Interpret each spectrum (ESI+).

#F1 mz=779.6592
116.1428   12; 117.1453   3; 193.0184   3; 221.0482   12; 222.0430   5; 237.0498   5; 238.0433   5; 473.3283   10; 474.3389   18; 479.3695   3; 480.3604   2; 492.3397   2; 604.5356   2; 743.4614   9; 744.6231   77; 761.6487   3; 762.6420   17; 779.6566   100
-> Mass differences fit H2O + NH3 to 744.6231. Fragments with one fitting formula: 116.1428 C7H18N+. No confident formula. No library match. It comes off at 15.1 min.

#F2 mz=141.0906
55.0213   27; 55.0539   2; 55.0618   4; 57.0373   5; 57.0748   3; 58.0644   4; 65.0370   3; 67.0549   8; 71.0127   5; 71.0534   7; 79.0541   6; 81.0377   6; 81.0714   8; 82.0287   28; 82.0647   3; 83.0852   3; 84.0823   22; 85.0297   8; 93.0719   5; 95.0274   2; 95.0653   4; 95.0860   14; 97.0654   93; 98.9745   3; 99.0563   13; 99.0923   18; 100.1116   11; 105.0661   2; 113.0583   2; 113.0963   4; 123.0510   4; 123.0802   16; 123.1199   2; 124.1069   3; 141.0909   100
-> Mass differences fit H2O to 123.0802, CH2O2 to 95.0860. Fragments with one fitting formula: 99.0923 C5H11N2+, 97.0654 C6H9O+, 82.0287 C4H4NO+. No confident formula. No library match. It comes off at 14.2 min.

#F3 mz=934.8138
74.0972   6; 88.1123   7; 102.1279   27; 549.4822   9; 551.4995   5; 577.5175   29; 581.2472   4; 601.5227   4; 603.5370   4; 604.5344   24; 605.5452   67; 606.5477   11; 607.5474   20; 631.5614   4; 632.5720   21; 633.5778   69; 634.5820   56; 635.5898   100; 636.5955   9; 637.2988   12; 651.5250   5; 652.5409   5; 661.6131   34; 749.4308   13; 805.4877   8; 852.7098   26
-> Fragments with one fitting formula: 102.1279 C6H16N+, 88.1123 C5H14N+, 74.0972 C4H12N+. No confident formula. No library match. It comes off at 13.4 min.

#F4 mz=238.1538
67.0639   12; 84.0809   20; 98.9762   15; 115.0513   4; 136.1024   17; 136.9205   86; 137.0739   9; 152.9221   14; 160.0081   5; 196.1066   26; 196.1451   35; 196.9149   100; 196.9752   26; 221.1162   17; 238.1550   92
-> Mass differences fit C3H6 to 196.1066. Fragments with one fitting formula: 84.0809 C5H10N+. Often a marker: 84.0809 (lysine or pipecolate immonium); isomers are possible. No confident formula. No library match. It comes off at 18.0 min.

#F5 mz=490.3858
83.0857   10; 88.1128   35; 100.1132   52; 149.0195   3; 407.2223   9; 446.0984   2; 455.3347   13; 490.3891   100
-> Fragments with one fitting formula: 100.1132 C6H14N+, 88.1128 C5H14N+, 83.0857 C6H11+. No confident formula. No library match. It comes off at 15.5 min.

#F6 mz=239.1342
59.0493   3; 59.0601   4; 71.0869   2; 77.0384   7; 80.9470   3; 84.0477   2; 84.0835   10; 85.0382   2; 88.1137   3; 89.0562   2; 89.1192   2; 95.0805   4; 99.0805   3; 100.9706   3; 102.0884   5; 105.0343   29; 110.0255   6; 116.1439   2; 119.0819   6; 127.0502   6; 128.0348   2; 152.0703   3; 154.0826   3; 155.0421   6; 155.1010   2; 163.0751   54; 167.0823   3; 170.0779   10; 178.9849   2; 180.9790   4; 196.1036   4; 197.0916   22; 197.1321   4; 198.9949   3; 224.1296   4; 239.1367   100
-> Fragments with one fitting formula: 59.0601 C2H7N2+. No confident formula. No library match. It comes off at 14.8 min.

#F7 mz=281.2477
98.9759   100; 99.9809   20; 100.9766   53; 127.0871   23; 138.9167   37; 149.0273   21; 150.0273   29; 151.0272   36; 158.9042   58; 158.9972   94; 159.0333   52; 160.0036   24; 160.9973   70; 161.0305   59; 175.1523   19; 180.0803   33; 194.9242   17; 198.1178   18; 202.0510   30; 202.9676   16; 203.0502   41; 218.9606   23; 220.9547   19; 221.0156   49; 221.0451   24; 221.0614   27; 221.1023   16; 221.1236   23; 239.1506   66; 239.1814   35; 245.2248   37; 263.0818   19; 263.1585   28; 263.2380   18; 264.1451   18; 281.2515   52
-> Mass differences fit H2O to 263.2380. No confident formula. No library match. It comes off at 18.1 min.

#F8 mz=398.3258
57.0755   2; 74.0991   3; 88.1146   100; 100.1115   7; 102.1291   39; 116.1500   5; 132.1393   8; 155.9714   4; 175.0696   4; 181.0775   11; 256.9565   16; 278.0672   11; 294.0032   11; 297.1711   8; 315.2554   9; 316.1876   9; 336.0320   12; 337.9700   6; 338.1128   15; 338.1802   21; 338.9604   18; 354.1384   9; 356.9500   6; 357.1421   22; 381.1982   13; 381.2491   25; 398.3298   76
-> Fragments with one fitting formula: 132.1393 C7H18NO+, 100.1115 C6H14N+. No confident formula. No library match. It comes off at 14.8 min.

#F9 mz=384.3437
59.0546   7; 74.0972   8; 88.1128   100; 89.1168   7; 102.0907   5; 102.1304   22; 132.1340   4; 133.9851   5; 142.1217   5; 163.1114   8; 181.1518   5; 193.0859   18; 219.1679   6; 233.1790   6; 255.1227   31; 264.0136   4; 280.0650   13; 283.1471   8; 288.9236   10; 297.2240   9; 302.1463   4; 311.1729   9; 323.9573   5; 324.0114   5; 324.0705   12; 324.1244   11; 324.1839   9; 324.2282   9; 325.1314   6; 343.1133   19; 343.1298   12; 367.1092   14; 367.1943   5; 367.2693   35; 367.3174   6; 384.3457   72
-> Fragments with one fitting formula: 88.1128 C5H14N+, 74.0972 C4H12N+. No confident formula. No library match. It comes off at 17.0 min.

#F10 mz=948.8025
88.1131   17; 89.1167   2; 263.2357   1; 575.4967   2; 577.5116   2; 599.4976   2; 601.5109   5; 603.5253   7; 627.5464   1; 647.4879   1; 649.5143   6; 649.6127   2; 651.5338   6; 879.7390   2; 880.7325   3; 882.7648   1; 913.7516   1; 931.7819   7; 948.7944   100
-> Mass differences fit NH3 to 931.7819. Fragments with one fitting formula: 88.1131 C5H14N+. No confident formula. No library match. It comes off at 13.8 min.

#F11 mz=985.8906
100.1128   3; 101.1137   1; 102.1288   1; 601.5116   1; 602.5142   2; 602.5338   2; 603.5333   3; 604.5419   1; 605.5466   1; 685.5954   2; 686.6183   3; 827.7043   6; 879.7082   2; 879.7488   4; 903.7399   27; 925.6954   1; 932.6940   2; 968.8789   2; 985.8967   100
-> Fragments with one fitting formula: 102.1288 C6H16N+, 100.1128 C6H14N+. No confident formula. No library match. It comes off at 17.3 min.

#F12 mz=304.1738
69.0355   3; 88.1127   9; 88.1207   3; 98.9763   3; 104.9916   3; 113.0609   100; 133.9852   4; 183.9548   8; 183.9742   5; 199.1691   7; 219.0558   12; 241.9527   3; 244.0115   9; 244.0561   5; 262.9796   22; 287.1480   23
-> Mass differences fit NH3 to 287.1480. Composition C14H26NO6+; not identified further. It comes off at 16.9 min.

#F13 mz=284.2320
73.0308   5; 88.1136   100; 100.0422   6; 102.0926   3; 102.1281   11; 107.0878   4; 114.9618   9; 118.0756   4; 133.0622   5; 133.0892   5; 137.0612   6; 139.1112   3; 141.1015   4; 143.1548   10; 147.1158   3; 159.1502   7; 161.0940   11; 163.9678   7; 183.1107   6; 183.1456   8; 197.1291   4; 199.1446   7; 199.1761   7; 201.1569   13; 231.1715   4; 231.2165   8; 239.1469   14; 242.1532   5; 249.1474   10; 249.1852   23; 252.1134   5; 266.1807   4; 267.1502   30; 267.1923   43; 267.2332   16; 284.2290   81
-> Fragments with one fitting formula: 159.1502 C8H19N2O+, 143.1548 C8H19N2+, 102.1281 C6H16N+. No confident formula. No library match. It comes off at 13.5 min.

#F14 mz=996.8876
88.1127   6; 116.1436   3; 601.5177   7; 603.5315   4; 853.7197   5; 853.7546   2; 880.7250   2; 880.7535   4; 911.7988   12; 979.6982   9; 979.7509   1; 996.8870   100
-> Fragments with one fitting formula: 116.1436 C7H18N+, 88.1127 C5H14N+. No confident formula. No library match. It comes off at 13.9 min.

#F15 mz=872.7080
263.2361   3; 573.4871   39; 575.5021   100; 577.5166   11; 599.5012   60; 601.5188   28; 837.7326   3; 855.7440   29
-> No confident formula. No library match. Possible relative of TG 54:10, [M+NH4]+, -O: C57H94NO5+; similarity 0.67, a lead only. It comes off at 15.4 min.

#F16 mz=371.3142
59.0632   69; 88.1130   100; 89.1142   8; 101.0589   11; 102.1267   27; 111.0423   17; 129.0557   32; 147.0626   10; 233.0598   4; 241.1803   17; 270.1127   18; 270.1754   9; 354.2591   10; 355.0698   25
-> Tentative composition C22H43O4+. The call may need more than this one scan. It comes off at 15.9 min.

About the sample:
Sample origin: Homo sapiens
Sample: method: positive ion mode; material: white adipose tissue; dose: 1 uM; time: 7 days
Title: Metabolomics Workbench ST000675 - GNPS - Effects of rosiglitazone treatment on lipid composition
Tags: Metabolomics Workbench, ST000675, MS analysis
